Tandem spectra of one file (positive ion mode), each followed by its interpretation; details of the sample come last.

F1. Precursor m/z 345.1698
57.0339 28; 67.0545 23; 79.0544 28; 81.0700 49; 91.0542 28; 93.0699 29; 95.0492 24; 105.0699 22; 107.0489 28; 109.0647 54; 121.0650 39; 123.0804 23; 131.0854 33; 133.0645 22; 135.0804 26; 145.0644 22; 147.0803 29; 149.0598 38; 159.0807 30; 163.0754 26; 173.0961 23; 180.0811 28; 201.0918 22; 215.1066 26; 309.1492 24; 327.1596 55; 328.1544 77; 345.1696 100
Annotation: The ion is C20H25O5+. RT 197 s.
Fragment ions: m/z 345.1696 C20H25O5+ (precursor); m/z 327.1596 C20H23O4+ (loss of H2O); m/z 309.1492 C20H21O3+ (loss of 2 H2O); m/z 215.1066 C14H15O2+ (loss of C6H10O3); m/z 201.0918 C13H13O2+ (loss of C7H12O3); m/z 173.0961 C12H13O+ (loss of C8H12O4); m/z 163.0754 C10H11O2+ (loss of C10H14O3); m/z 159.0807 C11H11O+ (loss of C9H14O4); m/z 149.0598 C9H9O2+ (loss of C11H16O3); m/z 147.0803 C10H11O+ (loss of C10H14O4); m/z 145.0644 C10H9O+; m/z 133.0645 C9H9O+; m/z 123.0804 C8H11O+; m/z 121.0650 C8H9O+; m/z 109.0647 C7H9O+; m/z 107.0489 C7H7O+; m/z 105.0699 C8H9+; m/z 95.0492 C6H7O+; m/z 93.0699 C7H9+; m/z 91.0542 C7H7+; m/z 81.0700 C6H9+; m/z 79.0544 C6H7+; m/z 67.0545 C5H7+; m/z 57.0339 C3H5O+
Candidates for C20H24O5 [M+H]+, with the chance of each: Cc1occ2c1CCC1C2CC2OC23C(O)C2(C(C)C)OC2C2OC123: 6%; Kitungolide B, C=C1C2COC(=O)C(=CC=CC(C)(C)O)C2CC2C(C)=CC(=O)OC12: 4%; not listed: 90%

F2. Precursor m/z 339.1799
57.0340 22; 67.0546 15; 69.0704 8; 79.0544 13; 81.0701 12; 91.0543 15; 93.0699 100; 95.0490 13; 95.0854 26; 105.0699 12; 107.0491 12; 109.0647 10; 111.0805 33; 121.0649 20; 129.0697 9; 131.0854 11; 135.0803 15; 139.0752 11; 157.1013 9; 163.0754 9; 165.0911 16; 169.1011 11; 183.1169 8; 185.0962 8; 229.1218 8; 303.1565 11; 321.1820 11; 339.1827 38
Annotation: Ion formula probably C18H27O6+. RT 198 s.
Fragment ions: m/z 339.1827 C18H27O6+ (precursor); m/z 229.1218 C15H17O2+ (loss of C3H10O4); m/z 185.0962 C13H13O+ (loss of C5H14O5); m/z 183.1169 C14H15+ (loss of C4H12O6); m/z 169.1011 C13H13+ (loss of C5H14O6); m/z 165.0911 C10H13O2+ (loss of C8H14O4); m/z 163.0754 C10H11O2+ (loss of C8H16O4); m/z 157.1013 C12H13+ (loss of C6H14O6); m/z 139.0752 C8H11O2+; m/z 129.0697 C10H9+; m/z 121.0649 C8H9O+; m/z 111.0805 C7H11O+; m/z 109.0647 C7H9O+; m/z 107.0491 C7H7O+; m/z 105.0699 C8H9+; m/z 95.0854 C7H11+; m/z 95.0490 C6H7O+; m/z 93.0699 C7H9+; m/z 91.0543 C7H7+; m/z 81.0701 C6H9+; m/z 79.0544 C6H7+; m/z 69.0704 C5H9+; m/z 67.0546 C5H7+; m/z 57.0340 C3H5O+

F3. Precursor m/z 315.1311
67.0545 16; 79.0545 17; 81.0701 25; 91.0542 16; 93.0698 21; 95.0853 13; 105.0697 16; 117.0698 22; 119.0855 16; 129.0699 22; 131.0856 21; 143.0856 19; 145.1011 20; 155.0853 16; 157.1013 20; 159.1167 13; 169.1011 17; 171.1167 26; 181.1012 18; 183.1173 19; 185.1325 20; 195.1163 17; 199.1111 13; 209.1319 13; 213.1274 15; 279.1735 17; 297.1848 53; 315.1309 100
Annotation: Fragments with one fitting formula: 159.1167 C12H15+, 157.1013 C12H13+, 155.0853 C12H11+, 143.0856 C11H11+, 129.0699 C10H9+, 119.0855 C9H11+, 117.0698 C9H9+, 105.0697 C8H9+, 95.0853 C7H11+, 93.0698 C7H9+, 91.0542 C7H7+, 81.0701 C6H9+, 79.0545 C6H7+, 67.0545 C5H7+. No formula scored well. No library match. RT 199 s.

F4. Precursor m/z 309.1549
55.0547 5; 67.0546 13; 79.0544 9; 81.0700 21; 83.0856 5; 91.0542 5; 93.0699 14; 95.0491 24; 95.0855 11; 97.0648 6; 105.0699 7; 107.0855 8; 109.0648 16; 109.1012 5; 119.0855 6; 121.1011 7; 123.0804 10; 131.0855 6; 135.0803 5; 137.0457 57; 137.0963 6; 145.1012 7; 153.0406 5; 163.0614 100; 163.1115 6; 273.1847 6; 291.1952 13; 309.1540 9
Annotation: Fragments with one fitting formula: 137.0457 C5H5N4O+, 109.1012 C8H13+, 109.0648 C7H9O+, 107.0855 C8H11+, 105.0699 C8H9+, 97.0648 C6H9O+, 95.0855 C7H11+, 95.0491 C6H7O+, 93.0699 C7H9+, 91.0542 C7H7+, 81.0700 C6H9+, 79.0544 C6H7+, 67.0546 C5H7+, 55.0547 C4H7+. No formula scored well. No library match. RT 205 s.

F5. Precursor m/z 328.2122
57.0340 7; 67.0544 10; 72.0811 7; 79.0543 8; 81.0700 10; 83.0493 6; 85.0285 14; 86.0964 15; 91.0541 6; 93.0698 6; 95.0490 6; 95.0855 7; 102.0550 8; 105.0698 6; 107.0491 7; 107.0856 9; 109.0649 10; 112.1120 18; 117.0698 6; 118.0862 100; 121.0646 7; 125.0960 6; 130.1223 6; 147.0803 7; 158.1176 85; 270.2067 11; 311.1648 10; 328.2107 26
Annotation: Ion formula probably C17H30NO5+. RT 207 s.
Fragment ions: m/z 328.2107 C17H30NO5+ (precursor); m/z 270.2067 C15H28NO3+ (loss of C2H2O2); m/z 158.1176 C8H16NO2+ (loss of C9H14O3); m/z 147.0803 C10H11O+ (loss of C7H19NO4); m/z 130.1223 C7H16NO+ (loss of C10H14O4); m/z 125.0960 C8H13O+; m/z 121.0646 C8H9O+; m/z 118.0862 C5H12NO2+; m/z 117.0698 C9H9+; m/z 112.1120 C7H14N+; m/z 109.0649 C7H9O+; m/z 107.0856 C8H11+; m/z 107.0491 C7H7O+; m/z 105.0698 C8H9+; m/z 102.0550 C4H8NO2+; m/z 95.0855 C7H11+; m/z 95.0490 C6H7O+; m/z 93.0698 C7H9+; m/z 91.0541 C7H7+; m/z 86.0964 C5H12N+; m/z 85.0285 C4H5O2+; m/z 83.0493 C5H7O+; m/z 81.0700 C6H9+; m/z 79.0543 C6H7+; m/z 72.0811 C4H10N+; m/z 67.0544 C5H7+; m/z 57.0340 C3H5O+

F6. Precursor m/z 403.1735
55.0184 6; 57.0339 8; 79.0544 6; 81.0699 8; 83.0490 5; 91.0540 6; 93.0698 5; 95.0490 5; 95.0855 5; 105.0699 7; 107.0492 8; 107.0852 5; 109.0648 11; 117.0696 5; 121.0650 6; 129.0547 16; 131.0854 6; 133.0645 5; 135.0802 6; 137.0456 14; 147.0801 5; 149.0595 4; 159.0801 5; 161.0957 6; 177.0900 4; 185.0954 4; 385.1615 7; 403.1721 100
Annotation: Fragments with one fitting formula: 161.0957 C11H13O+, 137.0456 C5H5N4O+, 129.0547 C6H9O3+, 121.0650 C8H9O+, 117.0696 C9H9+, 109.0648 C7H9O+, 107.0852 C8H11+, 107.0492 C7H7O+, 105.0699 C8H9+, 95.0855 C7H11+, 95.0490 C6H7O+, 93.0698 C7H9+, 91.0540 C7H7+, 83.0490 C5H7O+, 81.0699 C6H9+, 79.0544 C6H7+, 57.0339 C3H5O+. Ranked ion formulas (unconfirmed): C18H23N6O5+, score 0.11. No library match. RT 207 s.

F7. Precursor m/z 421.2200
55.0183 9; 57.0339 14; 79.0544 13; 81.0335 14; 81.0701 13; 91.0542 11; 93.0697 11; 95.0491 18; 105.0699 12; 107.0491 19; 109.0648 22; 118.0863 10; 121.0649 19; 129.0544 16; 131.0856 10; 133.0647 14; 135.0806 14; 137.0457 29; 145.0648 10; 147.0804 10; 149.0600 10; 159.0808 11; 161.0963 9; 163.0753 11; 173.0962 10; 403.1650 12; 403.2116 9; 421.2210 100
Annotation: Ion formula probably C21H34NaO7+. This scan alone may not settle the call. RT 210 s.
Fragment ions: m/z 421.2210 C21H34NaO7+ (precursor); m/z 173.0962 C12H13O+; m/z 163.0753 C10H11O2+; m/z 161.0963 C11H13O+; m/z 159.0808 C11H11O+; m/z 149.0600 C9H9O2+; m/z 147.0804 C10H11O+; m/z 145.0648 C10H9O+; m/z 133.0647 C9H9O+; m/z 129.0544 C6H9O3+; m/z 121.0649 C8H9O+; m/z 109.0648 C7H9O+; m/z 107.0491 C7H7O+; m/z 105.0699 C8H9+; m/z 95.0491 C6H7O+; m/z 93.0697 C7H9+; m/z 91.0542 C7H7+; m/z 81.0701 C6H9+; m/z 81.0335 C5H5O+; m/z 79.0544 C6H7+; m/z 57.0339 C3H5O+; m/z 55.0183 C3H3O+

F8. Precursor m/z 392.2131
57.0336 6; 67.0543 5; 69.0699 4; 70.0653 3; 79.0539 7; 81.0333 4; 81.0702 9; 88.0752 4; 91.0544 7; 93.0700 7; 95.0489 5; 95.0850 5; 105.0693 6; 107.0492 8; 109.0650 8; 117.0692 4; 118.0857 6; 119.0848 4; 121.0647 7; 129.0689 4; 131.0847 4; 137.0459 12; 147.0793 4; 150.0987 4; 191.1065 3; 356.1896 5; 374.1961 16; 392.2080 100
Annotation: Fragments with one fitting formula: 137.0459 C5H5N4O+, 121.0647 C8H9O+, 109.0650 C7H9O+, 107.0492 C7H7O+, 105.0693 C8H9+, 95.0850 C7H11+, 95.0489 C6H7O+, 93.0700 C7H9+, 91.0544 C7H7+, 88.0752 C4H10NO+, 81.0702 C6H9+, 81.0333 C5H5O+, 79.0539 C6H7+, 70.0653 C4H8N+, 69.0699 C5H9+, 67.0543 C5H7+, 57.0336 C3H5O+. No formula scored well. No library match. RT 214 s.

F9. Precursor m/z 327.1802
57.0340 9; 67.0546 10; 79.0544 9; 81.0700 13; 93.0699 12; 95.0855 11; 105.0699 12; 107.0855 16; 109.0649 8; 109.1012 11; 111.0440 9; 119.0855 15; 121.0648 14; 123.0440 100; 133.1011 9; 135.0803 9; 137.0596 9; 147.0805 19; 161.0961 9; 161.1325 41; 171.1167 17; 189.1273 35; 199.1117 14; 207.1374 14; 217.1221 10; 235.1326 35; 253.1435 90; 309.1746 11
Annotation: Likely formula C17H26O6 ([M+H]+, ion C17H27O6+). RT 224 s.
Fragment ions: m/z 253.1435 C14H21O4+ (loss of C3H6O2); m/z 235.1326 C14H19O3+ (loss of C3H8O3); m/z 217.1221 C14H17O2+ (loss of C3H10O4); m/z 207.1374 C13H19O2+ (loss of C4H8O4); m/z 199.1117 C14H15O+ (loss of C3H12O5); m/z 189.1273 C13H17O+ (loss of C4H10O5); m/z 171.1167 C13H15+ (loss of C4H12O6); m/z 161.1325 C12H17+ (loss of C5H10O6); m/z 161.0961 C11H13O+ (loss of C6H14O5); m/z 147.0805 C10H11O+ (loss of C7H16O5); m/z 137.0596 C8H9O2+ (loss of C9H18O4); m/z 123.0440 C7H7O2+; m/z 121.0648 C8H9O+; m/z 119.0855 C9H11+; m/z 111.0440 C6H7O2+; m/z 109.1012 C8H13+; m/z 109.0649 C7H9O+; m/z 107.0855 C8H11+; m/z 105.0699 C8H9+; m/z 95.0855 C7H11+; m/z 93.0699 C7H9+; m/z 81.0700 C6H9+; m/z 79.0544 C6H7+; m/z 67.0546 C5H7+; m/z 57.0340 C3H5O+

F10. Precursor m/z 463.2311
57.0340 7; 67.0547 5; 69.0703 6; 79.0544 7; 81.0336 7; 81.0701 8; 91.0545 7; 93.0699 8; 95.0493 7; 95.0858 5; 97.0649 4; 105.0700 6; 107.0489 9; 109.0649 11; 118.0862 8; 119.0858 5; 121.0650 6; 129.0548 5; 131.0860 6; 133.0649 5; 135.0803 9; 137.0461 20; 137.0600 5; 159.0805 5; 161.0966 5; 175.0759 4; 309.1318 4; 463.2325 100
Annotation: Ion formula probably C25H35O8+. This scan alone may not settle the call. RT 225 s.
Fragment ions: m/z 463.2325 C25H35O8+ (precursor); m/z 175.0759 C11H11O2+; m/z 161.0966 C11H13O+; m/z 159.0805 C11H11O+; m/z 137.0600 C8H9O2+; m/z 133.0649 C9H9O+; m/z 129.0548 C6H9O3+; m/z 121.0650 C8H9O+; m/z 119.0858 C9H11+; m/z 109.0649 C7H9O+; m/z 107.0489 C7H7O+; m/z 105.0700 C8H9+; m/z 97.0649 C6H9O+; m/z 95.0858 C7H11+; m/z 95.0493 C6H7O+; m/z 93.0699 C7H9+; m/z 91.0545 C7H7+; m/z 81.0701 C6H9+; m/z 81.0336 C5H5O+; m/z 79.0544 C6H7+; m/z 69.0703 C5H9+; m/z 67.0547 C5H7+; m/z 57.0340 C3H5O+

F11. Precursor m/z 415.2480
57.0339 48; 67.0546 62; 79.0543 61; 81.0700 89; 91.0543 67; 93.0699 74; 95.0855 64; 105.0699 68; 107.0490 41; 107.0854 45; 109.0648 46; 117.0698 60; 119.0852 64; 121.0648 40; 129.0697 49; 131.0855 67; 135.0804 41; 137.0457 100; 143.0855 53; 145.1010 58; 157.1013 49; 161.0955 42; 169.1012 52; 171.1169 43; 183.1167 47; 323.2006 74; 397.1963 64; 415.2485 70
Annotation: Ion formula probably C25H35O5+. RT 229 s.
Fragment ions: m/z 415.2485 C25H35O5+ (precursor); m/z 323.2006 C22H27O2+ (loss of C3H8O3); m/z 183.1167 C14H15+; m/z 171.1169 C13H15+; m/z 169.1012 C13H13+; m/z 161.0955 C11H13O+; m/z 157.1013 C12H13+; m/z 143.0855 C11H11+; m/z 129.0697 C10H9+; m/z 121.0648 C8H9O+; m/z 119.0852 C9H11+; m/z 117.0698 C9H9+; m/z 109.0648 C7H9O+; m/z 107.0854 C8H11+; m/z 107.0490 C7H7O+; m/z 105.0699 C8H9+; m/z 95.0855 C7H11+; m/z 93.0699 C7H9+; m/z 91.0543 C7H7+; m/z 81.0700 C6H9+; m/z 79.0543 C6H7+; m/z 67.0546 C5H7+; m/z 57.0339 C3H5O+

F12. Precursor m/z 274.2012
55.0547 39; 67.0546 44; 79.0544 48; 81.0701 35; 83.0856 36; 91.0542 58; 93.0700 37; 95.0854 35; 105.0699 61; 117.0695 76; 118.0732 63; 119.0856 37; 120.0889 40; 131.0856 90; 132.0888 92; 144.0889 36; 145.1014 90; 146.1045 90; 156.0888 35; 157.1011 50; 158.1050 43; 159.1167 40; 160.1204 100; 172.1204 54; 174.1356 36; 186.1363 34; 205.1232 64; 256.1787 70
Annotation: The ion is C14H28NO4+. This scan alone may not settle the call. RT 233 s.

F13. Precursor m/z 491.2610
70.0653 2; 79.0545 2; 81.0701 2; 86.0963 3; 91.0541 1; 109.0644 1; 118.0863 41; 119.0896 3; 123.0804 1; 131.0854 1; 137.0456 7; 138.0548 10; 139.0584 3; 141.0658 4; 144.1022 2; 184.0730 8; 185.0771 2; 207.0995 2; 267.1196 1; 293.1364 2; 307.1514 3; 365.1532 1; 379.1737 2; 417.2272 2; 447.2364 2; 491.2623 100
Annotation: Fragments with one fitting formula: 141.0658 C6H9N2O2+, 138.0548 C7H8NO2+, 137.0456 C5H5N4O+, 118.0863 C5H12NO2+, 86.0963 C5H12N+. Ranked ion formulas (unconfirmed): C23H35N6O6+, score 0.32. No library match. RT 237 s.

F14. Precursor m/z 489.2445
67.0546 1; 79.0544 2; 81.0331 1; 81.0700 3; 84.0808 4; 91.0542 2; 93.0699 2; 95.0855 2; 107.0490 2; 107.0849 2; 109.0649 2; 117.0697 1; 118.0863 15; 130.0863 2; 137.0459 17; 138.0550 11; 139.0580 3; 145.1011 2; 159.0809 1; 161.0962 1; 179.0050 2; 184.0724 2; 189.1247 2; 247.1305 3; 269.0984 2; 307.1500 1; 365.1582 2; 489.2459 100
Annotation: Fragments with one fitting formula: 138.0550 C7H8NO2+, 137.0459 C5H5N4O+, 130.0863 C6H12NO2+, 118.0863 C5H12NO2+, 117.0697 C9H9+, 109.0649 C7H9O+, 107.0490 C7H7O+, 95.0855 C7H11+, 93.0699 C7H9+, 91.0542 C7H7+, 84.0808 C5H10N+, 81.0700 C6H9+, 81.0331 C5H5O+, 79.0544 C6H7+, 67.0546 C5H7+. No formula scored well. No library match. RT 240 s.

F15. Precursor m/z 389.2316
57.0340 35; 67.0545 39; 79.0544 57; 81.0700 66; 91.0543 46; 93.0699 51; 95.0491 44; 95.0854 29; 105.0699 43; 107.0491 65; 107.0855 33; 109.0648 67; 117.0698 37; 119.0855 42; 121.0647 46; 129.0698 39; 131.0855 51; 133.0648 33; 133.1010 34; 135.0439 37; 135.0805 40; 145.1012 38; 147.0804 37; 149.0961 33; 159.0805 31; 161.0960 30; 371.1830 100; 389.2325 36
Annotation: Ion formula probably C23H33O5+. Another ion of the same compound would help confirm this. RT 243 s.
Fragment ions: m/z 389.2325 C23H33O5+ (precursor); m/z 161.0960 C11H13O+; m/z 159.0805 C11H11O+; m/z 149.0961 C10H13O+; m/z 147.0804 C10H11O+; m/z 135.0439 C8H7O2+; m/z 133.0648 C9H9O+; m/z 129.0698 C10H9+; m/z 121.0647 C8H9O+; m/z 119.0855 C9H11+; m/z 117.0698 C9H9+; m/z 109.0648 C7H9O+; m/z 107.0855 C8H11+; m/z 107.0491 C7H7O+; m/z 105.0699 C8H9+; m/z 95.0854 C7H11+; m/z 95.0491 C6H7O+; m/z 93.0699 C7H9+; m/z 91.0543 C7H7+; m/z 81.0700 C6H9+; m/z 79.0544 C6H7+; m/z 67.0545 C5H7+; m/z 57.0340 C3H5O+

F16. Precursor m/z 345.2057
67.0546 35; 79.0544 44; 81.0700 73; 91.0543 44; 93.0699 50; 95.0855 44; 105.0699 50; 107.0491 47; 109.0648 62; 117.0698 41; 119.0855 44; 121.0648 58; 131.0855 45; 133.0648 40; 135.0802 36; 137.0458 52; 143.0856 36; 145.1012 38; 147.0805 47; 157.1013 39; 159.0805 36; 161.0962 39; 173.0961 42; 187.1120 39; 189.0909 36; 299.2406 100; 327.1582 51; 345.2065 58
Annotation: Likely formula C21H28O4 ([M+H]+, ion C21H29O4+). RT 245 s.
Fragment ions: m/z 345.2065 C21H29O4+ (precursor); m/z 189.0909 C12H13O2+ (loss of C9H16O2); m/z 187.1120 C13H15O+ (loss of C8H14O3); m/z 173.0961 C12H13O+ (loss of C9H16O3); m/z 161.0962 C11H13O+ (loss of C10H16O3); m/z 159.0805 C11H11O+ (loss of C10H18O3); m/z 157.1013 C12H13+ (loss of C9H16O4); m/z 147.0805 C10H11O+ (loss of C11H18O3); m/z 143.0856 C11H11+; m/z 133.0648 C9H9O+; m/z 121.0648 C8H9O+; m/z 119.0855 C9H11+; m/z 117.0698 C9H9+; m/z 109.0648 C7H9O+; m/z 107.0491 C7H7O+; m/z 105.0699 C8H9+; m/z 95.0855 C7H11+; m/z 93.0699 C7H9+; m/z 91.0543 C7H7+; m/z 81.0700 C6H9+; m/z 79.0544 C6H7+; m/z 67.0546 C5H7+
Candidates for C21H28O4 [M+H]+, with the chance of each: Formebolone, CC12C=C(C=O)C(=O)C=C1CCC1C2C(O)CC2(C)C1CCC2(C)O: 41%; not listed: 59%

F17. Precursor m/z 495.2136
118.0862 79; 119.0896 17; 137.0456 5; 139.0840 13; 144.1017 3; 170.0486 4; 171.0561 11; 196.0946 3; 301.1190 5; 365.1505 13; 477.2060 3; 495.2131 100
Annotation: Fragments with one fitting formula: 137.0456 C5H5N4O+, 118.0862 C5H12NO2+. No formula scored well. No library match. RT 247 s.

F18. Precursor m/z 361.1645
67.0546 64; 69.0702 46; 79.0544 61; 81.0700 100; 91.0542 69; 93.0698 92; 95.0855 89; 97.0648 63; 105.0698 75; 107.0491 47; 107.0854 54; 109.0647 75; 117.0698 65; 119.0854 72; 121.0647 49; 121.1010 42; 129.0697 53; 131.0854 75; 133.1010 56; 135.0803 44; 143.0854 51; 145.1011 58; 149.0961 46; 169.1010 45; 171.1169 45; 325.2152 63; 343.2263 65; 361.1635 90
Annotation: Likely Triptolide, CC(C)C12OC1C1OC13C1(C)CCC4=C(COC4=O)C1CC1OC13C2O (C20H24O6, [M+H]+). RT 252 s.
Fragment ions: m/z 361.1635 C20H25O6+ (precursor); m/z 171.1169 C13H15+ (loss of C7H10O6); m/z 169.1010 C13H13+ (loss of C7H12O6); m/z 149.0961 C10H13O+; m/z 143.0854 C11H11+; m/z 129.0697 C10H9+; m/z 121.0647 C8H9O+; m/z 119.0854 C9H11+; m/z 117.0698 C9H9+; m/z 109.0647 C7H9O+; m/z 107.0854 C8H11+; m/z 107.0491 C7H7O+; m/z 105.0698 C8H9+; m/z 97.0648 C6H9O+; m/z 95.0855 C7H11+; m/z 93.0698 C7H9+; m/z 91.0542 C7H7+; m/z 81.0700 C6H9+; m/z 79.0544 C6H7+; m/z 69.0702 C5H9+; m/z 67.0546 C5H7+
Candidates for C20H24O6 [M+H]+, with the chance of each: Triptolide, CC(C)C12OC1C1OC13C1(C)CCC4=C(COC4=O)C1CC1OC13C2O: 80%; CC(CO)C1CC2OC23C2(C)CCC4=C(COC4=O)C2CC2OC23C1=O: 4%; C=C1CCC2C3(C)CCCC24C(OC3=O)OC(C2=CC(=O)OC2O)CC14: 3%; not listed: 13%

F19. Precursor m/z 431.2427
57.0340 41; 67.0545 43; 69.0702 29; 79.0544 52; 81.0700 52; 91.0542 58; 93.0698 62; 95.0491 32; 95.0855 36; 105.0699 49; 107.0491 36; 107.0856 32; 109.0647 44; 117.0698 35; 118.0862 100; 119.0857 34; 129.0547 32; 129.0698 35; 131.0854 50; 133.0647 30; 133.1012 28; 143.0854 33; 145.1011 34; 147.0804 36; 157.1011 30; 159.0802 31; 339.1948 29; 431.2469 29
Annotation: Ion formula probably C25H35O6+. Another ion of the same compound would help confirm this. RT 259 s.
Fragment ions: m/z 431.2469 C25H35O6+ (precursor); m/z 339.1948 C22H27O3+ (loss of C3H8O3); m/z 159.0802 C11H11O+; m/z 157.1011 C12H13+; m/z 147.0804 C10H11O+; m/z 143.0854 C11H11+; m/z 133.0647 C9H9O+; m/z 129.0698 C10H9+; m/z 129.0547 C6H9O3+; m/z 119.0857 C9H11+; m/z 117.0698 C9H9+; m/z 109.0647 C7H9O+; m/z 107.0856 C8H11+; m/z 107.0491 C7H7O+; m/z 105.0699 C8H9+; m/z 95.0855 C7H11+; m/z 95.0491 C6H7O+; m/z 93.0698 C7H9+; m/z 91.0542 C7H7+; m/z 81.0700 C6H9+; m/z 79.0544 C6H7+; m/z 69.0702 C5H9+; m/z 67.0545 C5H7+; m/z 57.0340 C3H5O+

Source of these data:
Source given for the study: environmental samples
Acquired on: Q Exactive
Study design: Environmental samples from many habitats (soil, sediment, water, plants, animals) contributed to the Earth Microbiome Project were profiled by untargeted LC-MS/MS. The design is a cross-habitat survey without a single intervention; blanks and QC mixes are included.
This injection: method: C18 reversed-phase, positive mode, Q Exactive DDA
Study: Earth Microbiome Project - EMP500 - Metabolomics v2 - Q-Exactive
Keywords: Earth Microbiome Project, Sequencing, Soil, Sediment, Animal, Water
